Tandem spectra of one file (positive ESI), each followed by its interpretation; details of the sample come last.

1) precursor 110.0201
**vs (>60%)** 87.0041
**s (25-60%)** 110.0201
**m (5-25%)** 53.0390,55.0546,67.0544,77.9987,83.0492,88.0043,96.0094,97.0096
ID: Probably not a sample metabolite as such: magnesium adduct ion, MgC2H4N3O+. A better scan would help confirm this. (p = 0.89). RT 7.1 min.

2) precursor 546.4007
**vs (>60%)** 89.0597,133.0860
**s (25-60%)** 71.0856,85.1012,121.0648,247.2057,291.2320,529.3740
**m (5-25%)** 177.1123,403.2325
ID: Neutral losses: NH3 to 529.3740. Assigned ions: 529.3740 C29H53O8+, 291.2320 C19H31O2+, 247.2057 C17H27O+, 121.0648 C8H9O+, 85.1012 C6H13+, 71.0856 C5H11+. Tentatively CCCCCCCCCc1ccc(OCCOCCOCCOCCOCCOCCOCCO)cc1 or a related isomer (C29H52O8, [M+NH4]+). (p = 0.52). RT 7.1 min.
Structure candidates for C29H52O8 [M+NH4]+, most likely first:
CCCCCCCCCc1ccc(OCCOCCOCCOCCOCCOCCOCCO)cc1 (22%)
CCCCCCC(C)(C)c1ccc(OCCOCCOCCOCCOCCOCCOCCO)cc1 (18%)
none of these (60%)

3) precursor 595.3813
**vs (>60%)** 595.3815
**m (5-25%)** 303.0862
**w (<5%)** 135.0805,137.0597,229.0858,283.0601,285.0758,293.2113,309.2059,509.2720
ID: Ion formula C31H56NaO9+; adduct and structure open. Another ion of the same compound would help confirm this. RT 7.1 min.

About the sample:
Sample origin: Alternaria
Acquired on: Q Exactive
Preparation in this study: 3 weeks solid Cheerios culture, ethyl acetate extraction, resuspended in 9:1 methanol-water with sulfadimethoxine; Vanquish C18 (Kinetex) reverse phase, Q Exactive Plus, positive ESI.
Material: fungal culture extract
Time: 3 weeks
Method: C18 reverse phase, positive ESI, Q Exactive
Extract: ethyl acetate
Project: Chemical and Genetic Fungal Diversity
